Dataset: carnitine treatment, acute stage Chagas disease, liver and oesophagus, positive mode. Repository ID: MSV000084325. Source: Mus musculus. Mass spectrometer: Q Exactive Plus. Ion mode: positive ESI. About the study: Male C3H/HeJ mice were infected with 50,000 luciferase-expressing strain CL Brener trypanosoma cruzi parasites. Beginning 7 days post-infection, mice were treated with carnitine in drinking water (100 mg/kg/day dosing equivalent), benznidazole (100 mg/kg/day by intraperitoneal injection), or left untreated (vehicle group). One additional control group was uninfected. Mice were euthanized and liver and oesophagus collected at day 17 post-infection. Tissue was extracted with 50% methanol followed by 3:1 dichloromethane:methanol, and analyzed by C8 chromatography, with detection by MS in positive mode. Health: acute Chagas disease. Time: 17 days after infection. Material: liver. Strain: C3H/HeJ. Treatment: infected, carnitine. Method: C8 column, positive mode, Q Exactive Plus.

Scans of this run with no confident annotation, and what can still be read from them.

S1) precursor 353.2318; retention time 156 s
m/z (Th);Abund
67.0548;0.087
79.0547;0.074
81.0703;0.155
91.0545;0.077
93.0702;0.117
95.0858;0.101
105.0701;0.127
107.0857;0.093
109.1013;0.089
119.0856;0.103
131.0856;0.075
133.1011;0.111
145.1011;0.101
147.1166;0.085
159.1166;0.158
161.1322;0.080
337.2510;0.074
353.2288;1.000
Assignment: Ion formula probably C18H34NaO5+.
Peak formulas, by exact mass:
  m/z 353.2288 precursor
  m/z 161.1322 C12H17+
  m/z 159.1166 C12H15+
  m/z 147.1166 C11H15+
  m/z 145.1011 C11H13+
  m/z 133.1011 C10H13+
  m/z 131.0856 C10H11+
  m/z 119.0856 C9H11+
  m/z 109.1013 C8H13+
  m/z 107.0857 C8H11+
  m/z 105.0701 C8H9+
  m/z 95.0858 C7H11+
  m/z 93.0702 C7H9+
  m/z 91.0545 C7H7+
  m/z 81.0703 C6H9+
  m/z 79.0547 C6H7+
  m/z 67.0548 C5H7+

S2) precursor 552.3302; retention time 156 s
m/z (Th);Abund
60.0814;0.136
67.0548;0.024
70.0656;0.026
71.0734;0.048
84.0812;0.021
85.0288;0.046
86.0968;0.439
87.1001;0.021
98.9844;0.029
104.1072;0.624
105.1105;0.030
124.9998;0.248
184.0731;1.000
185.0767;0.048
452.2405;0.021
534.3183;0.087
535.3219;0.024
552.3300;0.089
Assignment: A weak lead: LPC 18:2;O2, C26H50NO9P, [M+H]+.
Peak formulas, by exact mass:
  m/z 552.3300 precursor
  m/z 534.3183 C26H49NO8P+
  m/z 184.0731 C5H15NO4P+
  m/z 124.9998 C2H6O4P+
  m/z 104.1072 C5H14NO+
  m/z 86.0968 C5H12N+
  m/z 85.0288 C4H5O2+
  m/z 60.0814 C3H10N+

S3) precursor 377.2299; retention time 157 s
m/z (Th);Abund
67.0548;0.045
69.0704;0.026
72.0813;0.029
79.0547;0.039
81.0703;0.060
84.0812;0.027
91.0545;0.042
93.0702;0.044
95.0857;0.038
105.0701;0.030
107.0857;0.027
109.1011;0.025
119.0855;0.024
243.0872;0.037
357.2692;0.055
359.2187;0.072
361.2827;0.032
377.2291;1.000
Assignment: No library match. Formula: undetermined. Small ions: 119.0855 C9H11+, 109.1011 C8H13+, 107.0857 C8H11+, 105.0701 C8H9+, 95.0857 C7H11+, 93.0702 C7H9+, 91.0545 C7H7+, 84.0812 C5H10N+, 81.0703 C6H9+, 79.0547 C6H7+, 72.0813 C4H10N+, 69.0704 C5H9+, 67.0548 C5H7+. Possible markers: 91.0545 (benzyl or tropylium), 84.0812 (lysine or pipecolate immonium).

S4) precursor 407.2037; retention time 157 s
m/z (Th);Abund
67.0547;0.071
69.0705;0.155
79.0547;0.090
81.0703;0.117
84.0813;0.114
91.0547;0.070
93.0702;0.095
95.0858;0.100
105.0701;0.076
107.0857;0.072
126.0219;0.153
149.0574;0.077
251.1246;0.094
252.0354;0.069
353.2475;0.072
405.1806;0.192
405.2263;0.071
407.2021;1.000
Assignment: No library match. Formula: undetermined. Small ions: 107.0857 C8H11+, 105.0701 C8H9+, 95.0858 C7H11+, 93.0702 C7H9+, 91.0547 C7H7+, 84.0813 C5H10N+, 81.0703 C6H9+, 79.0547 C6H7+, 69.0705 C5H9+, 67.0547 C5H7+. Possible markers: 91.0547 (benzyl or tropylium), 84.0813 (lysine or pipecolate immonium).

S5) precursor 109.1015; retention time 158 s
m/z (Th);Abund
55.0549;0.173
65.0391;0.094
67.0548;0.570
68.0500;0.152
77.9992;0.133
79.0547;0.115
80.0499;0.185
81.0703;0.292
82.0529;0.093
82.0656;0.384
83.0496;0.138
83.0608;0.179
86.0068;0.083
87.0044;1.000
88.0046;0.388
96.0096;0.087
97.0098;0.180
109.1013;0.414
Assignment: Ion formula probably C8H13+. This scan alone may not settle the call. Much of the strong signal is not assigned to this ion.

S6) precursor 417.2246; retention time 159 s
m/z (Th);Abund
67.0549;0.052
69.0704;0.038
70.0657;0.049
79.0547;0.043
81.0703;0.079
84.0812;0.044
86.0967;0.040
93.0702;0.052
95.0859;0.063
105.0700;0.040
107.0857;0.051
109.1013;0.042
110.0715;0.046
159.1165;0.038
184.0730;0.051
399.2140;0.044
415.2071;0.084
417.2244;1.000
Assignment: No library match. Ranked ion formulas (unconfirmed): C19H33N2O8+ 0.17. Precursor loses H2O to 399.2140. Small ions: 159.1165 C12H15+, 109.1013 C8H13+, 107.0857 C8H11+, 105.0700 C8H9+, 95.0859 C7H11+, 93.0702 C7H9+, 86.0967 C5H12N+, 84.0812 C5H10N+, 81.0703 C6H9+, 79.0547 C6H7+, 70.0657 C4H8N+, 69.0704 C5H9+, 67.0549 C5H7+. Possible markers: 84.0812 (lysine or pipecolate immonium), 70.0657 (proline immonium).

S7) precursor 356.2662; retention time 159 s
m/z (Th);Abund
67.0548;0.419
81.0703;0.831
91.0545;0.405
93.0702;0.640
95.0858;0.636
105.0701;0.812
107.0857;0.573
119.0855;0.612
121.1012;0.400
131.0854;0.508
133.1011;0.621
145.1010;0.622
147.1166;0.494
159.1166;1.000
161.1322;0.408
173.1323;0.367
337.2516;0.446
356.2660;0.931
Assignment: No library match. Formula: undetermined. Small ions: 173.1323 C13H17+, 161.1322 C12H17+, 159.1166 C12H15+, 147.1166 C11H15+, 145.1010 C11H13+, 133.1011 C10H13+, 131.0854 C10H11+, 121.1012 C9H13+, 119.0855 C9H11+, 107.0857 C8H11+, 105.0701 C8H9+, 95.0858 C7H11+, 93.0702 C7H9+, 91.0545 C7H7+, 81.0703 C6H9+, 67.0548 C5H7+. Possible markers: 91.0545 (benzyl or tropylium).

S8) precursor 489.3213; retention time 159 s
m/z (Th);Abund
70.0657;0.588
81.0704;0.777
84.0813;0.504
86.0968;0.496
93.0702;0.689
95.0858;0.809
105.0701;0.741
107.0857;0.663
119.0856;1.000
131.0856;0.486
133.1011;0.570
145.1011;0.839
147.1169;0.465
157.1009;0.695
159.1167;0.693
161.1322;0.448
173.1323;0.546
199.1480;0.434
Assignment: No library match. Ranked ion formulas (unconfirmed): C30H41N4O2+ 0.27. Small ions: 173.1323 C13H17+, 161.1322 C12H17+, 159.1167 C12H15+, 157.1009 C12H13+, 147.1169 C11H15+, 145.1011 C11H13+, 133.1011 C10H13+, 131.0856 C10H11+, 119.0856 C9H11+, 107.0857 C8H11+, 105.0701 C8H9+, 95.0858 C7H11+, 93.0702 C7H9+, 86.0968 C5H12N+, 84.0813 C5H10N+, 81.0704 C6H9+, 70.0657 C4H8N+. Possible markers: 84.0813 (lysine or pipecolate immonium), 70.0657 (proline immonium).

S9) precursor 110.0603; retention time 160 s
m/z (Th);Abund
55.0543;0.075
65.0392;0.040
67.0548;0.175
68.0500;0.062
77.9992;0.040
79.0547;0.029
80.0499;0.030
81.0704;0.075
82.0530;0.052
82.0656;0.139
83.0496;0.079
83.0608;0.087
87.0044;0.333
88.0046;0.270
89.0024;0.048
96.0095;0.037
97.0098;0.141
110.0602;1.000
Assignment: Ion formula C6H8NO+; adduct and structure open. This scan alone may not settle the call.

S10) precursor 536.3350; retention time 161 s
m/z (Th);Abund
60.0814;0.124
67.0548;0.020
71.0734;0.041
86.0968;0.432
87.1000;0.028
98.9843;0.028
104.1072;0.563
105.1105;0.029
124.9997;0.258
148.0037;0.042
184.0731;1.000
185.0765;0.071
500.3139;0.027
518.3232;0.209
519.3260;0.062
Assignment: Ion C26H51NO8P+, likely [M+H]+ of C26H50NO8P; structure open. Likely class: Glycerophospholipids.
Peak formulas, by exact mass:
  m/z 518.3232 C26H49NO7P+
  m/z 184.0731 C5H15NO4P+
  m/z 124.9997 C2H6O4P+
  m/z 104.1072 C5H14NO+
  m/z 86.0968 C5H12N+
  m/z 60.0814 C3H10N+

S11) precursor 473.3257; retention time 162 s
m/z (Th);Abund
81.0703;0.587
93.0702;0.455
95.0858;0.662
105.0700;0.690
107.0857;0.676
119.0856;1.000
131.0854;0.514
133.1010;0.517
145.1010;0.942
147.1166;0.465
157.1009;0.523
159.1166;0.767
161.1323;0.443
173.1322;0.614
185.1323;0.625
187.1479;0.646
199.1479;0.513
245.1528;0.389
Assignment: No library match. Formula: undetermined. Small ions: 173.1322 C13H17+, 161.1323 C12H17+, 159.1166 C12H15+, 157.1009 C12H13+, 147.1166 C11H15+, 145.1010 C11H13+, 133.1010 C10H13+, 131.0854 C10H11+, 119.0856 C9H11+, 107.0857 C8H11+, 105.0700 C8H9+, 95.0858 C7H11+, 93.0702 C7H9+, 81.0703 C6H9+.

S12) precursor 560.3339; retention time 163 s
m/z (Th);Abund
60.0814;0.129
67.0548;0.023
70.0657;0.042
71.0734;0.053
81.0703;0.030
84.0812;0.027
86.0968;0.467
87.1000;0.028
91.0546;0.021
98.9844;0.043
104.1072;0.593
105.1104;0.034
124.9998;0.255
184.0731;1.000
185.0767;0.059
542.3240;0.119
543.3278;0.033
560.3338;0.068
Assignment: Ion C28H51NO8P+, likely [M+H]+ of C28H50NO8P; structure open. Likely class: Glycerophospholipids.
Peak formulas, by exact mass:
  m/z 560.3338 precursor
  m/z 542.3240 C28H49NO7P+
  m/z 184.0731 C5H15NO4P+
  m/z 124.9998 C2H6O4P+
  m/z 104.1072 C5H14NO+
  m/z 98.9844 H4O4P+
  m/z 86.0968 C5H12N+
  m/z 70.0657 C4H8N+
  m/z 60.0814 C3H10N+

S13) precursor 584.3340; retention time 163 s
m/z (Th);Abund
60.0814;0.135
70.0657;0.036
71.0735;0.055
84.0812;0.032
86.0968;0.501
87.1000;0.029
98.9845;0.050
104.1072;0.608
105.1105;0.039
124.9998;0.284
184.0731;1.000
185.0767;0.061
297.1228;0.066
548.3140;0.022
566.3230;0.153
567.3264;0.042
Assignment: A weak lead: LPC 22:6;O, C30H50NO8P, [M+H]+.
Peak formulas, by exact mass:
  m/z 566.3230 C30H49NO7P+
  m/z 184.0731 C5H15NO4P+
  m/z 124.9998 C2H6O4P+
  m/z 104.1072 C5H14NO+
  m/z 98.9845 H4O4P+
  m/z 86.0968 C5H12N+
  m/z 60.0814 C3H10N+

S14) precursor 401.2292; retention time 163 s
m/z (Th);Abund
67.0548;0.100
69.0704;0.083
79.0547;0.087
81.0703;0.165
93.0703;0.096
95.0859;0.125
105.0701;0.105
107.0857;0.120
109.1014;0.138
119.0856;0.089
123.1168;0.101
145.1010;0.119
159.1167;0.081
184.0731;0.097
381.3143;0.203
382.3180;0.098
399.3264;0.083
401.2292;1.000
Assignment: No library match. Formula: undetermined. Small ions: 159.1167 C12H15+, 145.1010 C11H13+, 123.1168 C9H15+, 119.0856 C9H11+, 109.1014 C8H13+, 107.0857 C8H11+, 105.0701 C8H9+, 95.0859 C7H11+, 93.0703 C7H9+, 81.0703 C6H9+, 79.0547 C6H7+, 69.0704 C5H9+, 67.0548 C5H7+.

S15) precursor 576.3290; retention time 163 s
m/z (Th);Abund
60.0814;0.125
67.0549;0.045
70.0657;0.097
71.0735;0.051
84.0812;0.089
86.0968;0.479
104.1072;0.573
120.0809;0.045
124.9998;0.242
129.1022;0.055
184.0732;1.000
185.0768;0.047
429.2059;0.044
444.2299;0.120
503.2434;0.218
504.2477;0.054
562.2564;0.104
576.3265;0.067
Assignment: Ion C28H51NO9P+, likely [M+H]+ of C28H50NO9P; structure open. Likely class: Glycerophospholipids.
Peak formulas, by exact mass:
  m/z 576.3265 precursor
  m/z 503.2434 C24H40O9P+
  m/z 444.2299 C25H35NO4P+
  m/z 429.2059 C21H34O7P+
  m/z 184.0732 C5H15NO4P+
  m/z 124.9998 C2H6O4P+
  m/z 120.0809 C8H10N+
  m/z 104.1072 C5H14NO+
  m/z 86.0968 C5H12N+
  m/z 84.0812 C5H10N+
  m/z 70.0657 C4H8N+
  m/z 67.0549 C5H7+
  m/z 60.0814 C3H10N+

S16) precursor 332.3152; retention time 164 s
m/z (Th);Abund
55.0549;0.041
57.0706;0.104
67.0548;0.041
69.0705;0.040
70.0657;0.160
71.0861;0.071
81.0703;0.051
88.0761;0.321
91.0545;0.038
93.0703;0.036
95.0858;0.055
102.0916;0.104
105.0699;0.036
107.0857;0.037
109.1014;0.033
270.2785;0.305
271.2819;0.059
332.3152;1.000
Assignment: Ion formula probably C19H42NO3+.
Peak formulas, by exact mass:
  m/z 332.3152 precursor
  m/z 270.2785 C17H36NO+
  m/z 109.1014 C8H13+
  m/z 107.0857 C8H11+
  m/z 105.0699 C8H9+
  m/z 95.0858 C7H11+
  m/z 93.0703 C7H9+
  m/z 91.0545 C7H7+
  m/z 81.0703 C6H9+
  m/z 71.0861 C5H11+
  m/z 69.0705 C5H9+
  m/z 67.0548 C5H7+
  m/z 57.0706 C4H9+
  m/z 55.0549 C4H7+

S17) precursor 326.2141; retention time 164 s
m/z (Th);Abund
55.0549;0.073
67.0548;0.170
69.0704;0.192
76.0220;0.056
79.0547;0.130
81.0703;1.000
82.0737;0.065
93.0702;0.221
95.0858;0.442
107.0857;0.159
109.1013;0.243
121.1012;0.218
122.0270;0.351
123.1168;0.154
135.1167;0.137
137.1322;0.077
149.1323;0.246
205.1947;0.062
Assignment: [M+H]+ of C18H31NO2S; best candidate, uncertain: S-farnesylcysteine, CC(C)=CCCC(C)=CCCC(C)=CCSCC(N)C(=O)O. Likely class: Prenol lipids.
Structure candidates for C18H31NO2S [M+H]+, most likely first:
  S-farnesylcysteine, CC(C)=CCCC(C)=CCCC(C)=CCSCC(N)C(=O)O, p=0.70
  CC(C)=CCCC(C)=CCCC(C)=CCNC(CS)C(=O)O, p=0.08
  not listed, p=0.22
Peak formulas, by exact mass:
  m/z 205.1947 C15H25+
  m/z 149.1323 C11H17+
  m/z 137.1322 C10H17+
  m/z 135.1167 C10H15+
  m/z 123.1168 C9H15+
  m/z 122.0270 C3H8NO2S+
  m/z 121.1012 C9H13+
  m/z 109.1013 C8H13+
  m/z 107.0857 C8H11+
  m/z 95.0858 C7H11+
  m/z 93.0702 C7H9+
  m/z 81.0703 C6H9+
  m/z 79.0547 C6H7+
  m/z 76.0220 C2H6NS+
  m/z 69.0704 C5H9+
  m/z 67.0548 C5H7+
  m/z 55.0549 C4H7+

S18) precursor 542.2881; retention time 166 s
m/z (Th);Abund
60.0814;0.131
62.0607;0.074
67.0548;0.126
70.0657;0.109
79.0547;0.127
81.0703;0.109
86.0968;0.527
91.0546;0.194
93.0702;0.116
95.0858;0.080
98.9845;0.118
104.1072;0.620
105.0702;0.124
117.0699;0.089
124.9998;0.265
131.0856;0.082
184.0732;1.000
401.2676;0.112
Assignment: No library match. Ranked ion formulas (unconfirmed): C27H45NO8P+ 0.19. Small ions: 131.0856 C10H11+, 117.0699 C9H9+, 105.0702 C8H9+, 104.1072 C5H14NO+, 95.0858 C7H11+, 93.0702 C7H9+, 91.0546 C7H7+, 86.0968 C5H12N+, 81.0703 C6H9+, 79.0547 C6H7+, 70.0657 C4H8N+, 67.0548 C5H7+, 62.0607 C2H8NO+, 60.0814 C3H10N+. Possible markers: 104.1072 (choline), 91.0546 (benzyl or tropylium).

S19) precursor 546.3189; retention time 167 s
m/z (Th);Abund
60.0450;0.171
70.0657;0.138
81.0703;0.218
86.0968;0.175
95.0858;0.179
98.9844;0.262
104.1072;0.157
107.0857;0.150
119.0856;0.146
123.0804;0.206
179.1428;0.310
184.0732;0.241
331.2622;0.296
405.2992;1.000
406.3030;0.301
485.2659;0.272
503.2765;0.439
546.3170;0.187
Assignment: Ion formula probably C27H49NO8P+.
Peak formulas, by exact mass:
  m/z 546.3170 precursor
  m/z 503.2765 C25H44O8P+
  m/z 485.2659 C25H42O7P+
  m/z 405.2992 C25H41O4+
  m/z 331.2622 C22H35O2+
  m/z 184.0732 C5H15NO4P+
  m/z 179.1428 C12H19O+
  m/z 123.0804 C8H11O+
  m/z 119.0856 C9H11+
  m/z 107.0857 C8H11+
  m/z 104.1072 C5H14NO+
  m/z 98.9844 H4O4P+
  m/z 95.0858 C7H11+
  m/z 86.0968 C5H12N+
  m/z 81.0703 C6H9+
  m/z 70.0657 C4H8N+
  m/z 60.0450 C2H6NO+

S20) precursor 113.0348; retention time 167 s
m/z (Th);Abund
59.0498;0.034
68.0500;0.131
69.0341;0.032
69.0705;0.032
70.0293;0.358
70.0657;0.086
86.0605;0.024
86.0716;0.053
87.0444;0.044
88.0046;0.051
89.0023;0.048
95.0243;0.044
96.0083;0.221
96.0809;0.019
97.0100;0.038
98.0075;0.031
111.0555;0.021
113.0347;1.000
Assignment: Ion C4H5N2O2+, likely [M+H]+ of C4H4N2O2; structure open.
Structure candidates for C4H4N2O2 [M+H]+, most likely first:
  Uracil, O=c1cc[nH]c(=O)[nH]1, p=0.23
  not listed, p=0.77
Peak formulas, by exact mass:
  m/z 113.0347 precursor
  m/z 96.0083 C4H2NO2+
  m/z 95.0243 C4H3N2O+
  m/z 70.0293 C3H4NO+

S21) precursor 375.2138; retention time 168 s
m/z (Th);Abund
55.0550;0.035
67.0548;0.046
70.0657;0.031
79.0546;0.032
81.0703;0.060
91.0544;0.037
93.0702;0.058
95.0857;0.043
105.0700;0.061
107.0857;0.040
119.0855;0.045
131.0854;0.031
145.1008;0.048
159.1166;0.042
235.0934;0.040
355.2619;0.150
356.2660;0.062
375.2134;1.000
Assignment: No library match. Formula: undetermined. Small ions: 159.1166 C12H15+, 145.1008 C11H13+, 131.0854 C10H11+, 119.0855 C9H11+, 107.0857 C8H11+, 105.0700 C8H9+, 95.0857 C7H11+, 93.0702 C7H9+, 91.0544 C7H7+, 81.0703 C6H9+, 79.0546 C6H7+, 70.0657 C4H8N+, 67.0548 C5H7+, 55.0550 C4H7+. Possible markers: 91.0544 (benzyl or tropylium), 70.0657 (proline immonium).

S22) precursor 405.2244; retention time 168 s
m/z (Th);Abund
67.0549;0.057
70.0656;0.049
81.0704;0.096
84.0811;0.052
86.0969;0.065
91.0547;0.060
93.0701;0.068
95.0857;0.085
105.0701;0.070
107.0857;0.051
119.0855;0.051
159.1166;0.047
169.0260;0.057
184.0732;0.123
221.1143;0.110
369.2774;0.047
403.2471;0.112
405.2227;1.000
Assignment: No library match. Formula: undetermined. Small ions: 159.1166 C12H15+, 119.0855 C9H11+, 107.0857 C8H11+, 105.0701 C8H9+, 95.0857 C7H11+, 93.0701 C7H9+, 91.0547 C7H7+, 86.0969 C5H12N+, 84.0811 C5H10N+, 81.0704 C6H9+, 70.0656 C4H8N+, 67.0549 C5H7+. Possible markers: 91.0547 (benzyl or tropylium), 84.0811 (lysine or pipecolate immonium), 70.0656 (proline immonium).

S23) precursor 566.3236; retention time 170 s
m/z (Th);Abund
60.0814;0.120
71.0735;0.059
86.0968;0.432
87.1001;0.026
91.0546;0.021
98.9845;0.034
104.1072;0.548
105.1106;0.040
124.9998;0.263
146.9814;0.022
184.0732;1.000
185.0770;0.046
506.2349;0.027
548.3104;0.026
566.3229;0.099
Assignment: Ion formula probably C28H50NNaO7P+. Another ion of the same compound would help confirm this.
Peak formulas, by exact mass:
  m/z 566.3229 precursor
  m/z 104.1072 C5H14NO+
  m/z 86.0968 C5H12N+
  m/z 60.0814 C3H10N+

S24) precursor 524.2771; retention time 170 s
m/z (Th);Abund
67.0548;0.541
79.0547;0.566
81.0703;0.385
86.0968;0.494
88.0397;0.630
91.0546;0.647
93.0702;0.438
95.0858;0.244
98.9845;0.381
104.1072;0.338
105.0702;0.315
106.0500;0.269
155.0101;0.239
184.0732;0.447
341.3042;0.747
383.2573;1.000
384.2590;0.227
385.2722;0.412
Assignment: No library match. Ranked ion formulas (unconfirmed): C27H43NO7P+ 0.68. The first would be C27H42NO7P as [M+H]+. Under C27H43NO7P+: main product ions: 184.0732 C5H15NO4P+, 155.0101 C3H8O5P+, 106.0500 C3H8NO3+, 105.0702 C8H9+, 104.1072 C5H14NO+, 98.9845 H4O4P+, 95.0858 C7H11+, 93.0702 C7H9+, 91.0546 C7H7+, 88.0397 C3H6NO2+, 86.0968 C5H12N+, 81.0703 C6H9+, 79.0547 C6H7+, 67.0548 C5H7+.

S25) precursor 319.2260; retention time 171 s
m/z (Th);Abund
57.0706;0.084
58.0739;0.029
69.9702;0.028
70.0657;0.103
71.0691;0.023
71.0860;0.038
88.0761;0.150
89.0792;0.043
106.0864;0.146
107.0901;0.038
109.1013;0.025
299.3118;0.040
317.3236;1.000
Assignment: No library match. Formula: undetermined. Small ions: 106.0864 C4H12NO2+, 88.0761 C4H10NO+, 70.0657 C4H8N+, 57.0706 C4H9+.
